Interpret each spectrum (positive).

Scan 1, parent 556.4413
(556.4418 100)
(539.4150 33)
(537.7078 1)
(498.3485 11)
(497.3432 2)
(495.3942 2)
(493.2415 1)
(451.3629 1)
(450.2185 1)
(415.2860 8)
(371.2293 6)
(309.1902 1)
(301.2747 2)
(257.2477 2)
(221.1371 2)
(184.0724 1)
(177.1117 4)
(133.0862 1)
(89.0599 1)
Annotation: Likely Octaethylene glycol monododecyl ether, CCCCCCCCCCCCOCCOCCOCCOCCOCCOCCOCCOCCO or a close isomer (C28H58O9, [M+NH4]+). Class: Organooxygen compounds. Observed at 1.7 min.
Assigned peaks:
  177.1117 C8H17O4+
  221.1371 C10H21O5+
  257.2477 C16H33O2+
  301.2747 C18H37O3+
  371.2293 C16H35O9+
  539.4150 C28H59O9+
  556.4418 C28H62NO9+ precursor
Structure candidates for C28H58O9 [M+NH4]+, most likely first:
  0.71 Octaethylene glycol monododecyl ether, CCCCCCCCCCCCOCCOCCOCCOCCOCCOCCOCCOCCO
  0.29 something else

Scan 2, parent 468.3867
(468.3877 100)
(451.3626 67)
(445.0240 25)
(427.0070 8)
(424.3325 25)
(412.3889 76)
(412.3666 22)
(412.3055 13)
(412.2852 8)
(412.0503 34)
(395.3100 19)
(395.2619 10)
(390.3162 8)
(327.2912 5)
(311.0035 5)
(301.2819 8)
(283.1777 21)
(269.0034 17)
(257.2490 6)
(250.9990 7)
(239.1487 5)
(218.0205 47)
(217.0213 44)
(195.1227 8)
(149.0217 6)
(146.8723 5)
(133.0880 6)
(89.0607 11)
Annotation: Composition C24H54NO7+; not identified further. This scan alone may not settle the call. Observed at 1.8 min.

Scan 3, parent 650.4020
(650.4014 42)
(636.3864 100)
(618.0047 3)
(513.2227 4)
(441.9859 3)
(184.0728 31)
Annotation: Ion formula probably C32H61NO10P+. Observed at 1.9 min.
Assigned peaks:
  184.0728 C5H15NO4P+
  636.3864 C31H59NO10P+
  650.4014 C32H61NO10P+ precursor

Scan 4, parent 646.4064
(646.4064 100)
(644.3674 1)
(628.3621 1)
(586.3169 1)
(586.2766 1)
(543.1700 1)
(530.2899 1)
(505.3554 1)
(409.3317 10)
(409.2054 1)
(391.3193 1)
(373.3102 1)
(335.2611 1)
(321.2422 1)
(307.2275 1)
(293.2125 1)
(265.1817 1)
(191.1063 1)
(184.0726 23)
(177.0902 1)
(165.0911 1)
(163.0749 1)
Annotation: A weak lead: PS O-27:3, C33H60NO9P, [M+H]+. Observed at 2.0 min.
Assigned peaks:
  177.0902 C11H13O2+
  184.0726 C5H15NO4P+
  391.3193 C25H43O3+
  409.3317 C25H45O4+
  505.3554 C30H49O6+
  646.4064 C33H61NO9P+ precursor

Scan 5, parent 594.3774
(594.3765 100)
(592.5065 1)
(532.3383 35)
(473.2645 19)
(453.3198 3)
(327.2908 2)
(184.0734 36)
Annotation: A weak lead: PC 21:1;O, C29H56NO9P, [M+H]+. This scan alone may not settle the call. Observed at 2.0 min.
Assigned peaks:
  184.0734 C5H15NO4P+
  327.2908 C20H39O3+
  453.3198 C26H45O6+
  532.3383 C27H51NO7P+
  594.3765 C29H57NO9P+ precursor

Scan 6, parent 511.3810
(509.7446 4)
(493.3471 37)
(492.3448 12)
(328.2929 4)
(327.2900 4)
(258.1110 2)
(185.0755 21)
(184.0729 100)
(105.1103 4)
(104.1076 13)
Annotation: Likely formula C25H52NO6P ([M+NH4]+, ion C25H56N2O6P+). Class: Glycerophospholipids. Observed at 2.1 min.
Assigned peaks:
  104.1076 C5H14NO+
  184.0729 C5H15NO4P+

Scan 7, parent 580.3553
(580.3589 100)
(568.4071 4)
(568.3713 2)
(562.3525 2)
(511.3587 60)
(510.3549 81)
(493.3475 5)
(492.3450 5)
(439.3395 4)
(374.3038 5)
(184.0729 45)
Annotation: Ranked ion formulas (unconfirmed): C28H51N3NaO8+ 0.12. Observed at 2.1 min.

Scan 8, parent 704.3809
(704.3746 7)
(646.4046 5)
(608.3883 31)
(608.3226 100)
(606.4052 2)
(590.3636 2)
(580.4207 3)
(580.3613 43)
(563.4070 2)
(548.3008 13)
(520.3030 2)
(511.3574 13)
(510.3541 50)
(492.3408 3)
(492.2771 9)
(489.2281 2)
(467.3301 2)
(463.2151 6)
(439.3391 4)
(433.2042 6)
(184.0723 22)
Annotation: Ranked ion formulas (unconfirmed): C38H58NO9S+ 0.15. Observed at 2.1 min.

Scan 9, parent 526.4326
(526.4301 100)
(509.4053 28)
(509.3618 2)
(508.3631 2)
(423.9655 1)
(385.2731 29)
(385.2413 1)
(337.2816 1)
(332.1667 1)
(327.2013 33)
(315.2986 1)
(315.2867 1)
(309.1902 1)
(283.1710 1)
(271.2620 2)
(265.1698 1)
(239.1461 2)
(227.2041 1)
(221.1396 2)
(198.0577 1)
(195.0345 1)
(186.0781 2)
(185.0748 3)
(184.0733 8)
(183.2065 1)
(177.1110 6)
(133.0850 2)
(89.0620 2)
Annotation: Ion formula probably C27H60NO8+. Observed at 2.2 min.
Assigned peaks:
  271.2620 C17H35O2+
  327.2013 C14H31O8+
  509.4053 C27H57O8+
  526.4301 C27H60NO8+ precursor
Structure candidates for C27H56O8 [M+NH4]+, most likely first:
  0.24 CCCCCCCCCCCCCOCCOCCOCCOCCOCCOCCOCCO
  0.05 CC(C)CCCCCCCCCCOCCOCCOCCOCCOCCOCCOCCO
  0.71 something else

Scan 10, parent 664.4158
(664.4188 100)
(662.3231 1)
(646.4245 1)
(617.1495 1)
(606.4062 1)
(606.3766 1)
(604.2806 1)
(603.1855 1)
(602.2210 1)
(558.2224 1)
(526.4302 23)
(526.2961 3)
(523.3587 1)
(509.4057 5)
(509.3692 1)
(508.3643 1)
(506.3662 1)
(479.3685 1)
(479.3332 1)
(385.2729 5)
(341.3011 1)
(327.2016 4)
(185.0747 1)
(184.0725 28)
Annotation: Ion formula probably C33H63NO10P+. Observed at 2.2 min.

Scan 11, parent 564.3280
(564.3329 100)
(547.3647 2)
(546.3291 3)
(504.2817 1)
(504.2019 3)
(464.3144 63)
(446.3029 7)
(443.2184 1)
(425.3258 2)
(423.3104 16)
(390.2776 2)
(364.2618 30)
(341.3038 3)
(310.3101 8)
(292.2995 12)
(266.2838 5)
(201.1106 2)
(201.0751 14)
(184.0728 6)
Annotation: Losses from the precursor: C2H8NO4P to 423.3104. Ranked ion formulas (unconfirmed): C27H51NO9P+ 0.49. Observed at 2.2 min.

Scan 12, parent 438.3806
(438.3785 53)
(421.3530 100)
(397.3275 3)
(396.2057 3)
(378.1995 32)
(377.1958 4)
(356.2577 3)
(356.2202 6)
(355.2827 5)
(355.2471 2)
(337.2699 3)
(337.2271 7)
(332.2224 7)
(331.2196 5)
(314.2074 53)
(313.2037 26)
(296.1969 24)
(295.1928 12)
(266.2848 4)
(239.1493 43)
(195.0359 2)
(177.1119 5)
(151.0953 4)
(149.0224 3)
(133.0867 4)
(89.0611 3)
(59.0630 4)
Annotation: Likely formula C23H48O6 ([M+NH4]+, ion C23H52NO6+). Observed at 2.3 min.

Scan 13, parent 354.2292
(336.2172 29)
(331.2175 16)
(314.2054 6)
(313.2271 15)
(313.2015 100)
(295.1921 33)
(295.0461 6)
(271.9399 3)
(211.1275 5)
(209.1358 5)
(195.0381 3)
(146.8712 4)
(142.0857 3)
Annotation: Unassigned. Observed at 2.3 min.

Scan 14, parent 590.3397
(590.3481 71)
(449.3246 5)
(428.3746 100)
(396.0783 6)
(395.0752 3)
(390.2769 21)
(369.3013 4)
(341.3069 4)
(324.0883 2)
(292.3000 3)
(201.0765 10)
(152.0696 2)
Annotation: Ranked ion formulas (unconfirmed): C27H54NNaO9P+ 0.16. Observed at 2.4 min.

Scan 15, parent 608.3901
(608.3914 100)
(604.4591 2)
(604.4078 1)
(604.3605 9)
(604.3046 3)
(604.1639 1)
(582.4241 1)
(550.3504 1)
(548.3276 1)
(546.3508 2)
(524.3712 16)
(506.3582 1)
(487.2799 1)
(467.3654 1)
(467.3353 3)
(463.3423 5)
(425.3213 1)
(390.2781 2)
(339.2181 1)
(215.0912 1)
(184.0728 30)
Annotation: A weak lead: PC 22:1;O, C30H58NO9P, [M+H]+. Observed at 2.4 min.
Assigned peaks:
  184.0728 C5H15NO4P+
  390.2781 C20H41NO4P+
  463.3423 C28H47O5+
  467.3353 C27H47O6+
  506.3582 C26H53NO6P+
  524.3712 C26H55NO7P+
  608.3914 C30H59NO9P+ precursor

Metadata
Sample origin: Rattus norvegicus
Study design: Rats received bilateral rotator cuff tears of the supraspinatus muscle. Muscle lipidomes were profiled at 0, 10, 30 and 60 days after surgery to follow changes over time.
Preparation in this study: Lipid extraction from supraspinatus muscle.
Setting: left shoulder
Health: rotator cuff tear
Time: 60 days after surgery
Material: supraspinatus muscle
Dataset: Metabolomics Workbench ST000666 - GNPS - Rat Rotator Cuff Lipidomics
